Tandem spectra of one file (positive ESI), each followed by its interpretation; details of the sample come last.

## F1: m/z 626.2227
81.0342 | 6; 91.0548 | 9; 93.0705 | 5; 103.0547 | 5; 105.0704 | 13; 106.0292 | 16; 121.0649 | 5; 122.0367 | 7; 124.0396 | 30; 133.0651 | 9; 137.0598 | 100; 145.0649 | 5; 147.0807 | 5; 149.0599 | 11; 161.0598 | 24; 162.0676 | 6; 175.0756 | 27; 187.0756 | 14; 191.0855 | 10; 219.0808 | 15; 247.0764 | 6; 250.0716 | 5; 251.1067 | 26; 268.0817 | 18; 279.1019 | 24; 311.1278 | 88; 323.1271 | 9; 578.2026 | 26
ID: C32H36NO12+; most likely C32H35NO12 as [M+H]+. No structure assigned. Confidence 0.77. CE 27.5.
Annotated peaks: m/z 578.2026 C31H32NO10+ loss of CH4O2 | m/z 311.1278 C19H19O4+ | m/z 279.1019 C18H15O3+ | m/z 268.0817 C12H14NO6+ | m/z 251.1067 C17H15O2+ | m/z 250.0716 C12H12NO5+ | m/z 247.0764 C17H11O2+ | m/z 219.0808 C16H11O+ | m/z 191.0855 C15H11+ | m/z 187.0756 C12H11O2+ | m/z 175.0756 C11H11O2+ | m/z 161.0598 C10H9O2+ | m/z 149.0599 C9H9O2+ | m/z 147.0807 C10H11O+ | m/z 145.0649 C10H9O+ | m/z 137.0598 C8H9O2+ | m/z 133.0651 C9H9O+ | m/z 124.0396 C6H6NO2+ | m/z 121.0649 C8H9O+ | m/z 106.0292 C6H4NO+ | m/z 105.0704 C8H9+ | m/z 103.0547 C8H7+ | m/z 93.0705 C7H9+ | m/z 91.0548 C7H7+ | m/z 81.0342 C5H5O+

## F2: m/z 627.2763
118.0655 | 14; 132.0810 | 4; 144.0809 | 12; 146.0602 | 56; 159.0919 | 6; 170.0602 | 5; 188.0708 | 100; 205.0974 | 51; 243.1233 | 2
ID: Formula candidates: C29H43N2O13+ 0.52. If right, neutral C29H39NO13, [M+NH4]+. Under C29H43N2O13+: assigned ions: 205.0974 C11H13N2O2+, 188.0708 C11H10NO2+, 170.0602 C11H8NO+, 159.0919 C10H11N2+, 146.0602 C9H8NO+, 144.0809 C10H10N+, 132.0810 C9H10N+, 118.0655 C8H8N+. CE 27.5.

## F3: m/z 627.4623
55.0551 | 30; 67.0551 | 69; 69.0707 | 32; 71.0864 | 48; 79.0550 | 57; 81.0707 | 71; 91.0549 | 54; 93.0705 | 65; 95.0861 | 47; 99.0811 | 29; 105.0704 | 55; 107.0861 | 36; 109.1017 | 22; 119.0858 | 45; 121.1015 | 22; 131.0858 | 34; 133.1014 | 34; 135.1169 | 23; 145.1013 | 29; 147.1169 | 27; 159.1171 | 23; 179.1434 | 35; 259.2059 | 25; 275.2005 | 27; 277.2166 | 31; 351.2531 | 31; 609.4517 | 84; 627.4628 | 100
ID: Best ion formula, uncertain: C39H63O6+. CE 27.5.
Annotated peaks: m/z 627.4628 C39H63O6+ (precursor) | m/z 609.4517 C39H61O5+ loss of H2O | m/z 351.2531 C21H35O4+ | m/z 277.2166 C18H29O2+ | m/z 275.2005 C18H27O2+ | m/z 259.2059 C18H27O+ | m/z 179.1434 C12H19O+ | m/z 159.1171 C12H15+ | m/z 147.1169 C11H15+ | m/z 145.1013 C11H13+ | m/z 135.1169 C10H15+ | m/z 133.1014 C10H13+ | m/z 131.0858 C10H11+ | m/z 121.1015 C9H13+ | m/z 119.0858 C9H11+ | m/z 109.1017 C8H13+ | m/z 107.0861 C8H11+ | m/z 105.0704 C8H9+ | m/z 99.0811 C6H11O+ | m/z 95.0861 C7H11+ | m/z 93.0705 C7H9+ | m/z 91.0549 C7H7+ | m/z 81.0707 C6H9+ | m/z 79.0550 C6H7+ | m/z 71.0864 C5H11+ | m/z 69.0707 C5H9+ | m/z 67.0551 C5H7+ | m/z 55.0551 C4H7+

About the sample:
Study organism: Zanthoxylum armatum
MS platform: Q Exactive
Project: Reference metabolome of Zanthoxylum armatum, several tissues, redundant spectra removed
